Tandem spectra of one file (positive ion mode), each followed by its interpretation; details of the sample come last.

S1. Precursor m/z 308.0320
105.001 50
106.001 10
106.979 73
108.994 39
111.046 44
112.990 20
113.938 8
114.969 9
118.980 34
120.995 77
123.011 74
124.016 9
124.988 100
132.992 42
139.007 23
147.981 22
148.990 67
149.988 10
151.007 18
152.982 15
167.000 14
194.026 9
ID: Probably not a sample metabolite as such: calcium adduct ion, CaC5H18NO9S+. Estimated probability 0.62. tR 0.9 min.

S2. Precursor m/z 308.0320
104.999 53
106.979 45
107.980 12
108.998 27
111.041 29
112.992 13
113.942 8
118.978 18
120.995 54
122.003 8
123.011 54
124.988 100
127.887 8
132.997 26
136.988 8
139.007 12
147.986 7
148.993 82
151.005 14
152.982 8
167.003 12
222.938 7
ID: Probably not a sample metabolite as such: calcium adduct ion, CaC5H18NO9S+. Estimated probability 0.62. tR 1.0 min.

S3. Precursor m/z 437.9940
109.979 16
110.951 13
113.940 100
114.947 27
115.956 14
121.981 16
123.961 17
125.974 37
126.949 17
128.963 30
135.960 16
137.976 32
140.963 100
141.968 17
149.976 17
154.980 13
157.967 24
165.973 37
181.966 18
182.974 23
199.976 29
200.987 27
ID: Reads as inorganic or metal-containing ion. Estimated probability 0.80. tR 1.0 min.

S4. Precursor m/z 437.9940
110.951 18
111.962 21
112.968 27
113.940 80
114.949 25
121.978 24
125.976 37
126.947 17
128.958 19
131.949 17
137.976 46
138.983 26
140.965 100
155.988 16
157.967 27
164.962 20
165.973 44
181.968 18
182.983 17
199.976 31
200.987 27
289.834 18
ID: Reads as inorganic or metal-containing ion. Estimated probability 0.80. tR 1.1 min.

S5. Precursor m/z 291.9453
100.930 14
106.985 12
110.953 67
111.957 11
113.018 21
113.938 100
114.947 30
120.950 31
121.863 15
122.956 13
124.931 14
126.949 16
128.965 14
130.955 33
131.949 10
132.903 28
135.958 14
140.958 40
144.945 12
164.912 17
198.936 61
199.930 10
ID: Not annotated. tR 1.1 min.

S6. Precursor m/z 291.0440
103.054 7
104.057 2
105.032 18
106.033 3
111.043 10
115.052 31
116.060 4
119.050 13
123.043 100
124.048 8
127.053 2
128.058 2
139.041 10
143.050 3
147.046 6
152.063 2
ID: Unknown. tR 3.0 min.

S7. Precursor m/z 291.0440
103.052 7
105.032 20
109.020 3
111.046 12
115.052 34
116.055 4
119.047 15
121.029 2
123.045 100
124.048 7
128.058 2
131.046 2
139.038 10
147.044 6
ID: Low-mass fragments fit 123.045 C7H7O2+. tR 3.0 min.

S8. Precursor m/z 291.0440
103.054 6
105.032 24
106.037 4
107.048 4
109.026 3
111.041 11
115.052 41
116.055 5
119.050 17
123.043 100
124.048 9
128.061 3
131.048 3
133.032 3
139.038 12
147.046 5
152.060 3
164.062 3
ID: No annotation. tR 3.1 min.

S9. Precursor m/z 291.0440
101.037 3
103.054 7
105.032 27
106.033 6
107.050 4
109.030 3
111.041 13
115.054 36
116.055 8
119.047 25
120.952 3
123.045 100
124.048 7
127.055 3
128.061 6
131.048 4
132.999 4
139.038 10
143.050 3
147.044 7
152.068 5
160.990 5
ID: Low-mass fragments fit 123.045 C7H7O2+, 115.054 C9H7+. tR 3.1 min.

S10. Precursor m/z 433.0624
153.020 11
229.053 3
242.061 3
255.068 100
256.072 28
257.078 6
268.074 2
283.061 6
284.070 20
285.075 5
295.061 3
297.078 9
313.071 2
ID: Formula candidates: C18H17N4O5S2+ (98% of fragment height). tR 3.5 min.

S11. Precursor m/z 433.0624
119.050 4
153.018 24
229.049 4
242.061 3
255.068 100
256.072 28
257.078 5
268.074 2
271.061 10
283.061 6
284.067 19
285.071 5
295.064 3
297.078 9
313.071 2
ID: Formula candidates: C18H17N4O5S2+ (98% of fragment height). tR 3.5 min.

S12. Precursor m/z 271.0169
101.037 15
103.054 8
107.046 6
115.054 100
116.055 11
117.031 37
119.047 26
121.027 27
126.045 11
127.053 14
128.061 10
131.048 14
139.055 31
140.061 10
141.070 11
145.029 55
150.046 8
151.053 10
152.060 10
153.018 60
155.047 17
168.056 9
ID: Unknown. tR 3.7 min.

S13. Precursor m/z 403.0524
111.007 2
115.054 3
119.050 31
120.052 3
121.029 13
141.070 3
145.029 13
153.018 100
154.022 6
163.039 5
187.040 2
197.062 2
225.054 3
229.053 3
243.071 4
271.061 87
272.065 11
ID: Formula candidates: C17H15N4O4S2+ (100% of fragment height). tR 3.7 min.

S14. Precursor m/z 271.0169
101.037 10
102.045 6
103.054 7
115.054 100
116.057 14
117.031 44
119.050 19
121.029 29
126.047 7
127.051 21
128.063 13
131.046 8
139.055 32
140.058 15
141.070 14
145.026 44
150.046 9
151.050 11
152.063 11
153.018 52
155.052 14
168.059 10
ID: Unassigned. tR 3.8 min.

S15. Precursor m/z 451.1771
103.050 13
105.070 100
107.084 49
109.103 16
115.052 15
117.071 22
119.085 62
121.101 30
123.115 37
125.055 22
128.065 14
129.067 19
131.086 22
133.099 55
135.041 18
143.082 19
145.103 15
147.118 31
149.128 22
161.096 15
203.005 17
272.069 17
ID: Low-mass fragments fit 149.128 C6H17N2O2+, 131.086 C10H11+, 121.101 C9H13+, 119.085 C9H11+, 105.070 C8H9+, 103.050 C3H7N2O2+. tR 3.9 min.

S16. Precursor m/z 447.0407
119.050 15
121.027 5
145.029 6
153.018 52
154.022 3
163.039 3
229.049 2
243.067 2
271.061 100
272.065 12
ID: Formula candidates: C18H15N4O6S2+ (100% of fragment height). tR 3.9 min.

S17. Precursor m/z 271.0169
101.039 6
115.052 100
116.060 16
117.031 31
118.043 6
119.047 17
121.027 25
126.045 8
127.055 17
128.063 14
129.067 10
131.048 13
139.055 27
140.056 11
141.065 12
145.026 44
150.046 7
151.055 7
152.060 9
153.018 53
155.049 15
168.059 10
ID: Low-mass fragments fit 127.055 C10H7+, 101.039 C8H5+. tR 4.1 min.

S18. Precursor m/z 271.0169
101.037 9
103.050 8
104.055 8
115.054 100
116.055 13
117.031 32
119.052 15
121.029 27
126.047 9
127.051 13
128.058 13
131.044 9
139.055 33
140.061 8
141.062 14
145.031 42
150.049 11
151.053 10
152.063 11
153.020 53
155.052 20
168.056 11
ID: Low-mass fragments fit 103.050 C3H7N2O2+. tR 4.2 min.

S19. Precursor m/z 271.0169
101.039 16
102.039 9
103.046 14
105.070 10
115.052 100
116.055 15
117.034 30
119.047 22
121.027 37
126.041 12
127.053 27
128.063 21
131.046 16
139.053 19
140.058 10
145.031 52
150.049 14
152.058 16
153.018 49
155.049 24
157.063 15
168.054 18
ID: Low-mass fragments fit 101.039 C8H5+. tR 4.2 min.

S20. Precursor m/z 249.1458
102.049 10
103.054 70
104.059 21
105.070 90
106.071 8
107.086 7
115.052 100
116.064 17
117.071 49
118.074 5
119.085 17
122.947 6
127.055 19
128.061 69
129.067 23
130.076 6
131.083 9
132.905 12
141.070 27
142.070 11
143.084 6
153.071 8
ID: Ion formula probably C15H21O3+. This spectrum alone may not be enough to confirm it. tR 4.2 min.

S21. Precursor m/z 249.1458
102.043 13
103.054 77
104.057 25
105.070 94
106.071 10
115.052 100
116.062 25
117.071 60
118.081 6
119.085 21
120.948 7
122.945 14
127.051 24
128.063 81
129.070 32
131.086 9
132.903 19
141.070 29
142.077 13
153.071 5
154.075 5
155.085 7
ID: No annotation. tR 4.3 min.

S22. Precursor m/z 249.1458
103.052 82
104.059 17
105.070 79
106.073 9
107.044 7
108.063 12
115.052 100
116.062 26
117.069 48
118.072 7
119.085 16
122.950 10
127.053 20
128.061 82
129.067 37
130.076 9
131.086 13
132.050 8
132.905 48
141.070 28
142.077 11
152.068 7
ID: Ion formula probably C15H21O3+. This spectrum alone may not be enough to confirm it. Much of the strong signal is not assigned to this ion. tR 4.3 min.

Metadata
Organism: Tasmannia piperita
Acquired on: Xevo G2 XS Tof
Preparation in this study: Plant extract analysed by UPLC-QTOF (Xevo G2 XS) in data-dependent acquisition mode.
Material: plant extract
Project: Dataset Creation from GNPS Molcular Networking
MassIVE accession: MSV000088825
